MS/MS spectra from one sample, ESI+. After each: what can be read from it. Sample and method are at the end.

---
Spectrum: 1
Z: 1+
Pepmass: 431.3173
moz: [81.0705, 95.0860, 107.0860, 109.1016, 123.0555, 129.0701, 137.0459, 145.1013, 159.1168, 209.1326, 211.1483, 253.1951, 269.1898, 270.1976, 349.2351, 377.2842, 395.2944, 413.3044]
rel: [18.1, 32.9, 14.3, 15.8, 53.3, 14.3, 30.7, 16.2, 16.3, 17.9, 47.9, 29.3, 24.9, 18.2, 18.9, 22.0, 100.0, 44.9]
ann: ["C6H9+", "C7H11+", "C8H11+", "C8H13+", null, "C10H9+", null, "C11H13+", "C12H15+", "C16H17+", "C16H19+", "C19H25+", "C19H25O+", "C19H26O+•", null, "C27H37O+ (3 H2O lost)", "C27H39O2+ (2 H2O lost)", "C27H41O3+ (H2O lost)"]
Interpretation: Ion formula probably C27H43O4+. This ion alone may not settle the call. Retention time: 7.1 min.

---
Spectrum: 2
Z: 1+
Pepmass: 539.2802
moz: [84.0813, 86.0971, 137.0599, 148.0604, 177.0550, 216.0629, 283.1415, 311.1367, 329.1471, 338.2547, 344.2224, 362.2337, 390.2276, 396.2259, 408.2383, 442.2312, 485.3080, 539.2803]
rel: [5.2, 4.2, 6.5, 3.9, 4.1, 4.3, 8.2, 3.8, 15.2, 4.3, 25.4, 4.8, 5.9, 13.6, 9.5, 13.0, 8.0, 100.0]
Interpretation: By mass alone: 86.0971 C5H12N+, 84.0813 C5H10N+. Commonly read as 86.0971 (leucine or isoleucine immonium), 84.0813 (lysine or pipecolate immonium), though other structures fit. Retention time: 6.5 min.

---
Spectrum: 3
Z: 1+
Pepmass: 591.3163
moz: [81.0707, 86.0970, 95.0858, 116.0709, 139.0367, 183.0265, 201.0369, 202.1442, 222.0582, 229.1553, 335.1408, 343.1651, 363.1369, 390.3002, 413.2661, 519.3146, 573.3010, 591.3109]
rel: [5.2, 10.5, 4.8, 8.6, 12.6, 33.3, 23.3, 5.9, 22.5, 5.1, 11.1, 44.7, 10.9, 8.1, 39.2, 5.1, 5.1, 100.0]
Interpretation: By mass alone: 116.0709 C5H10NO2+, 95.0858 C7H11+, 86.0970 C5H12N+, 81.0707 C6H9+. Commonly read as 86.0970 (leucine or isoleucine immonium), though other structures fit. Retention time: 6.8 min.

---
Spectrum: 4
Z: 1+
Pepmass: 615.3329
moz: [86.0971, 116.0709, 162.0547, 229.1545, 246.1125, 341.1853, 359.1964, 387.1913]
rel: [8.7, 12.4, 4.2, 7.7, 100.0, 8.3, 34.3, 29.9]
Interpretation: By mass alone: 116.0709 C5H10NO2+, 86.0971 C5H12N+. Retention time: 7.0 min.

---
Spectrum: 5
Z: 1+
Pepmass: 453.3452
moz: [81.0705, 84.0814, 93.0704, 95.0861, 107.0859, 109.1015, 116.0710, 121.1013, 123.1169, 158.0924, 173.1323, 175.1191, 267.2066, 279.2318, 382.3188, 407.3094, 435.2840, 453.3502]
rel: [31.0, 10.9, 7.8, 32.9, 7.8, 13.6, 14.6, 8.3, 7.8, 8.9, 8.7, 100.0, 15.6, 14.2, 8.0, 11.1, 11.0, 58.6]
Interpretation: By mass alone: 173.1323 C13H17+, 158.0924 C6H12N3O2+, 123.1169 C9H15+, 121.1013 C9H13+, 116.0710 C5H10NO2+, 109.1015 C8H13+, 107.0859 C8H11+, 95.0861 C7H11+, 93.0704 C7H9+, 84.0814 C5H10N+, 81.0705 C6H9+. Retention time: 6.6 min.

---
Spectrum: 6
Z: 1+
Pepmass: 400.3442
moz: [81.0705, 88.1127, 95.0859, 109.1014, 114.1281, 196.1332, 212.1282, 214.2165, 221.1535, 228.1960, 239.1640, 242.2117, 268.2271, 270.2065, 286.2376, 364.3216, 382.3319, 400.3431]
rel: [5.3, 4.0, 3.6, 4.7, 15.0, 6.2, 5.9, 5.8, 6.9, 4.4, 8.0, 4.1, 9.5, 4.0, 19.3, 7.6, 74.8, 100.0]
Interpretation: By mass alone: 114.1281 C7H16N+, 109.1014 C8H13+, 88.1127 C5H14N+, 81.0705 C6H9+. Retention time: 7.0 min.

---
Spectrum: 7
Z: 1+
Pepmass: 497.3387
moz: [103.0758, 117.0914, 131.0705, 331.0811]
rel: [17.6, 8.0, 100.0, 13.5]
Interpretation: By mass alone: 131.0705 C6H11O3+, 117.0914 C6H13O2+, 103.0758 C5H11O2+. Tentative formulas, best first: C28H50O5P+, score 0.17. Retention time: 6.7 min.

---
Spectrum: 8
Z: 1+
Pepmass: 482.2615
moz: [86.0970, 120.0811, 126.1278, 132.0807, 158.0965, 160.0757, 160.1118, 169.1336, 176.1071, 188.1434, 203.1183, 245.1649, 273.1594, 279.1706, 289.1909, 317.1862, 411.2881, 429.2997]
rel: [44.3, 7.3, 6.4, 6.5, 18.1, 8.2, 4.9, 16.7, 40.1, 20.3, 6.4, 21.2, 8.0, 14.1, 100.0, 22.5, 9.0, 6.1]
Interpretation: By mass alone: 169.1336 C9H17N2O+, 158.0965 C11H12N+, 132.0807 C9H10N+, 126.1278 C8H16N+, 120.0811 C8H10N+, 86.0970 C5H12N+. Commonly read as 86.0970 (leucine or isoleucine immonium), though other structures fit. Retention time: 7.1 min.

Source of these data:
Species: Mus musculus
Mass spectrometer: Q Exactive
Study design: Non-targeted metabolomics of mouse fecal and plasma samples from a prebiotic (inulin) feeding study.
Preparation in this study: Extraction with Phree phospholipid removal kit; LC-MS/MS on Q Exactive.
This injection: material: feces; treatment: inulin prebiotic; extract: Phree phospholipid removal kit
Project: Plasma and Fecal Samples
Accession: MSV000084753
